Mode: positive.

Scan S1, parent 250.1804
250.1798; 8% "precursor"
245.0697; 5%
227.9258; 5%
227.0593; 8%
227.0205; 7%
226.9266; 12%
211.9778; 5%
209.0483; 4%
208.9556; 5%
207.9818; 6%
204.1017; 13%
194.1255; 7%
189.9715; 9%
178.2266; 6%
126.0222; 16%
120.0809; 23% "C8H10N+ (C7H14O2 lost)"
97.1014; 4% "C7H13+ (C8H11NO2 lost)"
58.0653; 100% "C3H8N+ (C12H16O2 lost)"
Tentatively N,O-Desmethyltramadol, CN(C)CC1CCCCC1(O)c1cccc(O)c1 (C15H23NO2, [M+H]+). Energy setting: 25.
Ranked candidates for C15H23NO2 [M+H]+: N,O-Desmethyltramadol, CN(C)CC1CCCCC1(O)c1cccc(O)c1 (0.66); none of these (0.34)

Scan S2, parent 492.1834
492.1840; 9% "precursor"
316.1520; 100% "C16H23NNaO4+ (C6H8O6 lost)"
Likely formula C22H31NO10 ([M+Na]+, ion C22H31NNaO10+). Another ion of the same compound would help confirm this. Energy setting: 20.

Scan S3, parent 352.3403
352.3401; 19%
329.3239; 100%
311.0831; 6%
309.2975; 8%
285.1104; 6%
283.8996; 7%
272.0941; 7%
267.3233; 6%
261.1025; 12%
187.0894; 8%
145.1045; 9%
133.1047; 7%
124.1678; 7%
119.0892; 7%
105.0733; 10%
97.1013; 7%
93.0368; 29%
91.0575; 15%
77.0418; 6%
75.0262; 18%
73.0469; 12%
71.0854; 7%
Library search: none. No confident formula. Low-mass fragments fit 97.1013 C7H13+, 71.0854 C5H11+. Energy setting: 20.

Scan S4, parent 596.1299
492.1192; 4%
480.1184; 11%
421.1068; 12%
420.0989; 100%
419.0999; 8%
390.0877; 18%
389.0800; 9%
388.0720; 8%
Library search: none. Formula candidates: C27H28NNaO11P+ 0.08. Losses from the precursor: C6H8O6 to 420.0989. Energy setting: 20.

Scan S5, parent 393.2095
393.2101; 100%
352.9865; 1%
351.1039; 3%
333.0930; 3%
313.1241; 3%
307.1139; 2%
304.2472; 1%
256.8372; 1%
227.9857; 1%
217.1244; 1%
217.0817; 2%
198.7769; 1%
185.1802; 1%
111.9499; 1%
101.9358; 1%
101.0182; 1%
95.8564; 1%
The ion is C16H34NaO9+. Another ion of the same compound would help confirm this. Energy setting: 20.

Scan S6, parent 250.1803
250.1804; 7% "precursor"
227.0207; 5%
225.0434; 7%
208.9436; 4%
207.9822; 5%
207.0330; 5%
204.1015; 6%
198.9229; 5%
189.9717; 6%
178.2267; 7%
132.0442; 7% "C8H6NO+ (C7H18O lost)"
126.0221; 28%
125.0960; 6% "C8H13O+ (C7H11NO lost)"
120.0807; 8% "C8H10N+ (C7H14O2 lost)"
97.1011; 8% "C7H13+ (C8H11NO2 lost)"
58.0653; 100% "C3H8N+ (C12H16O2 lost)"
Likely formula C15H23NO2 ([M+H]+, ion C15H24NO2+). Energy setting: 25.
Ranked candidates for C15H23NO2 [M+H]+: N,O-Desmethyltramadol, CN(C)CC1CCCCC1(O)c1cccc(O)c1 (0.10); none of these (0.90)

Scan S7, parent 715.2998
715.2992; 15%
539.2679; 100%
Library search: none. Formula candidates: C41H44N2NaO8+ 0.11. Losses from the precursor: C6H8O6 to 539.2679. Energy setting: 20.

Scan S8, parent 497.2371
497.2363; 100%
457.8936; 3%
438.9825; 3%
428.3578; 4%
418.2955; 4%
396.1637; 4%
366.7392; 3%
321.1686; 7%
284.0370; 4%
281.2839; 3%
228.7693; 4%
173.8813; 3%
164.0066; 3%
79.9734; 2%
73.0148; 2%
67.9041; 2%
Best ion formula, uncertain: C25H37O10+. Another ion of the same compound would help confirm this. Energy setting: 20.

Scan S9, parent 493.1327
493.1336; 6% "precursor"
317.1498; 22%
317.0997; 100% "C15H18NaO6+ (C6H8O6 lost)"
126.0913; 4%
Best ion formula, uncertain: C21H26NaO12+. A better scan would help confirm this. Energy setting: 20.

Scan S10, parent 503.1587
503.1578; 4% "precursor"
327.1261; 100% "C19H20ClN2O+ (C6H8O6 lost)"
310.0995; 10% "C19H17ClNO+ (C6H11NO6 lost)"
298.0995; 4% "C18H17ClNO+"
275.1307; 25% "C16H20ClN2+"
Likely O=C(O)C1OC(Oc2cnc3c(c2)CCc2cc(Cl)ccc2C3=C2CCNCC2)C(O)C(O)C1O or a close isomer (C25H27ClN2O7, [M+H]+). Energy setting: 30.
Ranked candidates for C25H27ClN2O7 [M+H]+: O=C(O)C1OC(Oc2cnc3c(c2)CCc2cc(Cl)ccc2C3=C2CCNCC2)C(O)C(O)C1O (0.83); none of these (0.17)

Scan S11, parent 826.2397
735.9989; 4%
713.3309; 4%
650.2064; 60% "C34H36NO10S+ (C6H8O6 lost)"
649.1696; 4% "C37H29O11+ (C3H15NO5S lost)"
600.7549; 4%
547.6013; 5%
474.1741; 100% "C28H28NO4S+"
424.4148; 4%
399.3694; 4%
353.3482; 4%
287.2688; 4%
278.7950; 4%
253.2375; 4%
236.8304; 5%
131.0442; 5%
112.1121; 5% "C7H14N+"
74.0259; 4%
Likely formula C40H43NO16S ([M+H]+, ion C40H44NO16S+). A better scan would help confirm this. Energy setting: 20.
Ranked candidates for C40H43NO16S [M+H]+: O=C(c1ccc(OCCN2CCCCC2)cc1)c1c(-c2ccc(O)cc2)sc2cc(OC3OC(C(=O)OC4OC(C(=O)O)C(O)C(O)C4O)C(O)C(O)C3O)ccc12 (in silico) (0.06); O=C(c1ccc(OCCN2CCCCC2)cc1)c1c(-c2ccc(OC3OC(C(=O)OC4OC(C(=O)O)C(O)C(O)C4O)C(O)C(O)C3O)cc2)sc2cc(O)ccc12 (in silico) (0.06); O=C(c1ccc(OCCN2CCCCC2)cc1)c1c(-c2ccc(OC3OC(C(=O)O)C(O)C(O)C3O)cc2)sc2cc(OC3OC(C(=O)O)C(O)C(O)C3O)ccc12 (0.05); none of these (0.83)

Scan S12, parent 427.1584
427.1585; 13% "precursor"
251.1259; 100% "C12H20NaO4+ (C6H8O6 lost)"
129.0547; 4% "C6H9O3+"
Likely formula C18H28O10 ([M+Na]+, ion C18H28NaO10+). Energy setting: 20.

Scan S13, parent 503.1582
503.1579; 67% "precursor"
327.1258; 100% "C19H20ClN2O+ (C6H8O6 lost)"
Likely O=C(O)C1OC(Oc2cnc3c(c2)CCc2cc(Cl)ccc2C3=C2CCNCC2)C(O)C(O)C1O or a close isomer (C25H27ClN2O7, [M+H]+). Energy setting: 20.
Ranked candidates for C25H27ClN2O7 [M+H]+: O=C(O)C1OC(Oc2cnc3c(c2)CCc2cc(Cl)ccc2C3=C2CCNCC2)C(O)C(O)C1O (0.82); none of these (0.18)

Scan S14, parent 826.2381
650.2065; 60% "C34H36NO10S+ (C6H8O6 lost)"
474.1741; 100% "C28H28NO4S+"
Likely formula C40H43NO16S ([M+H]+, ion C40H44NO16S+). Energy setting: 20.
Ranked candidates for C40H43NO16S [M+H]+: O=C(c1ccc(OCCN2CCCCC2)cc1)c1c(-c2ccc(OC3OC(C(=O)O)C(O)C(O)C3O)cc2)sc2cc(OC3OC(C(=O)O)C(O)C(O)C3O)ccc12 (0.11); O=C(c1ccc(OCCN2CCCCC2)cc1)c1c(-c2ccc(O)cc2)sc2cc(OC3OC(C(=O)OC4OC(C(=O)O)C(O)C(O)C4O)C(O)C(O)C3O)ccc12 (in silico) (0.08); O=C(c1ccc(OCCN2CCCCC2)cc1)c1c(-c2ccc(OC3OC(C(=O)OC4OC(C(=O)O)C(O)C(O)C4O)C(O)C(O)C3O)cc2)sc2cc(O)ccc12 (in silico) (0.05); none of these (0.76)

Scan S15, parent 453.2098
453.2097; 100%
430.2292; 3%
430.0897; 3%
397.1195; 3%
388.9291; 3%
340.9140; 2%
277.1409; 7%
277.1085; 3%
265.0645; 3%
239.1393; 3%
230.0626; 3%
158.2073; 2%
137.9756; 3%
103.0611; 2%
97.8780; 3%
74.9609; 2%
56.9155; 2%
Best ion formula, uncertain: C18H38KO10+. Another ion of the same compound would help confirm this. Energy setting: 20.

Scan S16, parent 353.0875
232.1003; 5%
215.0341; 5% "C12H7O4+ (C4H10O5 lost)"
177.0549; 100% "C10H9O3+ (C6H8O6 lost)"
149.0237; 12% "C8H5O3+"
Tentatively 4-Methylumbelliferyl glucuronide, Cc1cc(=O)oc2cc(OC3OC(C(=O)O)C(O)C(O)C3O)ccc12 or a related isomer (C16H16O9, [M+H]+). Energy setting: 20.
Ranked candidates for C16H16O9 [M+H]+: 4-Methylumbelliferyl glucuronide, Cc1cc(=O)oc2cc(OC3OC(C(=O)O)C(O)C(O)C3O)ccc12 (0.19); Cc1cc(OC2OC(C(=O)O)C(O)C(O)C2O)cc2oc(=O)ccc12 (0.10); Cc1cc(=O)oc2cc(OC(=O)C3OC(O)C(O)C(O)C3O)ccc12 (0.04); none of these (0.67)

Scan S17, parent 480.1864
480.1867; 44% "precursor"
379.1017; 7% "C16H20NaO9+ (C5H11NO lost)"
304.1541; 100% "C17H22NO4+ (C4H9NaO6 lost)"
203.0703; 50% "C12H11O3+"
178.2266; 6%
Best ion formula, uncertain: C21H31NNaO10+. Another ion of the same compound would help confirm this. Energy setting: 20.

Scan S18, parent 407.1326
407.1332; 18% "precursor"
231.1132; 21%
231.1013; 100% "C14H15O3+ (C6H8O6 lost)"
231.0649; 15% "C13H11O4+ (C7H12O5 lost)"
199.0213; 7%
178.2248; 5%
Best ion formula, uncertain: C20H23O9+. Energy setting: 20.
Ranked candidates for C20H22O9 [M+H]+: O=C(O)C1OC(Oc2ccc3c4c(c(=O)oc3c2)CCCCC4)C(O)C(O)C1O (0.37); C=C1Oc2cc(OC3OC(C(=O)O)C(O)C(O)C3O)c(O)cc2C2=C1CCCC2 (0.04); none of these (0.59)

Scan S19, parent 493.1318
493.1324; 6% "precursor"
317.1489; 9%
317.0993; 100% "C15H18NaO6+ (C6H8O6 lost)"
Best ion formula, uncertain: C21H26NaO12+. A better scan would help confirm this. Energy setting: 20.

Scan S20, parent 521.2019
521.2015; 100% "precursor"
509.5091; 1%
492.6668; 1%
488.2931; 1%
439.4761; 1%
345.1693; 3% "C20H25O5+ (C6H8O6 lost)"
345.1319; 2%
345.0953; 1%
335.8656; 1%
334.0536; 1%
327.1593; 20% "C20H23O4+ (C6H10O7 lost)"
327.1385; 2% "C23H19O2+ (C3H14O9 lost)"
319.9113; 1%
301.0595; 1%
299.0617; 2% "C9H15O11+"
261.1304; 3%
207.7599; 1%
201.0268; 1%
194.8686; 1%
178.2269; 3%
141.0182; 1% "C6H5O4+"
68.9736; 1%
Best ion formula, uncertain: C26H33O11+. Energy setting: 20.

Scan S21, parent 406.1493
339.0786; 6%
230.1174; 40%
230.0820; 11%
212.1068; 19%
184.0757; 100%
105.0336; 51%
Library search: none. Formula candidates: C20H24NO8+ 0.28. Losses from the precursor: C6H8O6 to 230.1174. Energy setting: 20.

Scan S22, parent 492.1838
492.1852; 13% "precursor"
316.1521; 100% "C16H23NNaO4+ (C6H8O6 lost)"
316.1179; 6% "C17H18NO5+ (C5H13NaO5 lost)"
Likely formula C22H31NO10 ([M+Na]+, ion C22H31NNaO10+). Another ion of the same compound would help confirm this. Energy setting: 20.

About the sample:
Study organism: Homo sapiens
Dataset: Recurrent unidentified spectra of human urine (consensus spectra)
